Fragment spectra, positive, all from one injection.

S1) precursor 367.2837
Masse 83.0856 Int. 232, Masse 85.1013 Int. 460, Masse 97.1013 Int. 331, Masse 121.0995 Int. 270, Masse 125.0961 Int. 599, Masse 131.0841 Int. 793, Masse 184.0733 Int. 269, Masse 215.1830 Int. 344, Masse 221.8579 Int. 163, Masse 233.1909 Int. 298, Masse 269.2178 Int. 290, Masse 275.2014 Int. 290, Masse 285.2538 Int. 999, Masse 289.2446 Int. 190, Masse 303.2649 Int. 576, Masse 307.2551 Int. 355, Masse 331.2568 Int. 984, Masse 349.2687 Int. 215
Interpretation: Best ion formula, uncertain: C22H39O4+. Much of the strong signal is not assigned to this ion.

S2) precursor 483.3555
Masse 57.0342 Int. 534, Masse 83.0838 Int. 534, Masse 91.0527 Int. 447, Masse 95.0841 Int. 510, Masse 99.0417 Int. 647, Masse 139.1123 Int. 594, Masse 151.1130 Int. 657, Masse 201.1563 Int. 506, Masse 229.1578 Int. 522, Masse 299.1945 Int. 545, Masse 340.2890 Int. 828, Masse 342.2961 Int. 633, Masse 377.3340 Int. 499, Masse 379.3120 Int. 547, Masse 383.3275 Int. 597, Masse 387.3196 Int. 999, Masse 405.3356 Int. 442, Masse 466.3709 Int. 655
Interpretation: Fragments with one fitting formula: 139.1123 C9H15O+, 57.0342 C3H5O+.

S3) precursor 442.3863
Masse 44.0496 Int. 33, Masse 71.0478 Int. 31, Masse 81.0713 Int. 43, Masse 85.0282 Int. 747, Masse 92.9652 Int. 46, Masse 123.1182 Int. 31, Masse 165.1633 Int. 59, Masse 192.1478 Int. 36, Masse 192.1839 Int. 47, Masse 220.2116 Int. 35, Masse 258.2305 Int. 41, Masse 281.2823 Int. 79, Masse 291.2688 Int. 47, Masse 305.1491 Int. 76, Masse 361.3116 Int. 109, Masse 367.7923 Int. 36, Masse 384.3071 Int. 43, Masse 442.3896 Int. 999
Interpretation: Fragments with one fitting formula: 165.1633 C12H21+, 85.0282 C4H5O2+. Candidate ion formulas, none certain: C26H52NO4+, score 0.24.

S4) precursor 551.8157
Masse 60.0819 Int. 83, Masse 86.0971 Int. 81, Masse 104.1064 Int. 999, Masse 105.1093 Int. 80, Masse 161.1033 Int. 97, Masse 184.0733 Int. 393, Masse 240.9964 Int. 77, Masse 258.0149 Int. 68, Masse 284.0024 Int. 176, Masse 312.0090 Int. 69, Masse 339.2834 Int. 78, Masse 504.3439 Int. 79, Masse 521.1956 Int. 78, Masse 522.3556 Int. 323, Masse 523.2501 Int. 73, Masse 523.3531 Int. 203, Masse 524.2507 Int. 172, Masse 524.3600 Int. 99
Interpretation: Fragments with one fitting formula: 104.1064 C5H14NO+, 86.0971 C5H12N+, 60.0819 C3H10N+. Commonly read as 104.1064 (choline), though other structures fit.

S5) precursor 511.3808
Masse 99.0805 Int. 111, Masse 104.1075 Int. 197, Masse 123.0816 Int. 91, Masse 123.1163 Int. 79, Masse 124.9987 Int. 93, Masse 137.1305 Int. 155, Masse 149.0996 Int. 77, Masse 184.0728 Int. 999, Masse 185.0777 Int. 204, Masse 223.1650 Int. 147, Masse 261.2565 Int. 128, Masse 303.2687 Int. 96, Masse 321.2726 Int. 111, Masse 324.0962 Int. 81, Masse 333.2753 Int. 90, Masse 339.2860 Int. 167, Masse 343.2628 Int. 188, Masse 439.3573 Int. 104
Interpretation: Fragments with one fitting formula: 123.1163 C9H15+, 104.1075 C5H14NO+. Commonly read as 104.1075 (choline), though other structures fit.

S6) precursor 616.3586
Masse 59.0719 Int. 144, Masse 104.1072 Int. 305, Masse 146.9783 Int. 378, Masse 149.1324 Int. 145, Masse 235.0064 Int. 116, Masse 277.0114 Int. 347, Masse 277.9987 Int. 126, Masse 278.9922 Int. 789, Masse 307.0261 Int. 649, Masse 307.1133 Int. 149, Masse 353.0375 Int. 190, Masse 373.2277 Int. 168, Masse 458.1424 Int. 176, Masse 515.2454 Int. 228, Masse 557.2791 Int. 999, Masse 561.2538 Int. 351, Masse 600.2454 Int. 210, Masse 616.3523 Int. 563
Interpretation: Fragments with one fitting formula: 149.1324 C11H17+, 104.1072 C5H14NO+. Commonly read as 104.1072 (choline), though other structures fit.

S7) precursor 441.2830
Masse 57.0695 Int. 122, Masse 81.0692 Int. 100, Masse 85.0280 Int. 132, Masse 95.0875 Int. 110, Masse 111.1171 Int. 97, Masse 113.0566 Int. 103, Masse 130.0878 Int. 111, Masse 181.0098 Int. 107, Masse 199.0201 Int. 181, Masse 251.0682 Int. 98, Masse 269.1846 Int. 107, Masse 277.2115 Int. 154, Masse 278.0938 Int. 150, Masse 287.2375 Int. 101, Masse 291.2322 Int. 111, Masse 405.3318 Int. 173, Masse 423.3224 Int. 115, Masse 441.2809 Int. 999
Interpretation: Fragments with one fitting formula: 111.1171 C8H15+, 85.0280 C4H5O2+, 57.0695 C4H9+.

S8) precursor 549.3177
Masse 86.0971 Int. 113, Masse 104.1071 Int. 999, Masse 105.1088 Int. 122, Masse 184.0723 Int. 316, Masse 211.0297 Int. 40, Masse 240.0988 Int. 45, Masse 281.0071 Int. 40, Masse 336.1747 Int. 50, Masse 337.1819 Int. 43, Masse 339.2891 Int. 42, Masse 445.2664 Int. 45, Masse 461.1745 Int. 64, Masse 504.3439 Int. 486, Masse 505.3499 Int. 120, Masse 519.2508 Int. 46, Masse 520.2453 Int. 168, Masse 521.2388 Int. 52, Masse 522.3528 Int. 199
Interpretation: Fragments with one fitting formula: 104.1071 C5H14NO+, 86.0971 C5H12N+. Commonly read as 104.1071 (choline), though other structures fit.

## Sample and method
Source: Homo sapiens
Instrument: 6545 Q-TOF LC/MS
Data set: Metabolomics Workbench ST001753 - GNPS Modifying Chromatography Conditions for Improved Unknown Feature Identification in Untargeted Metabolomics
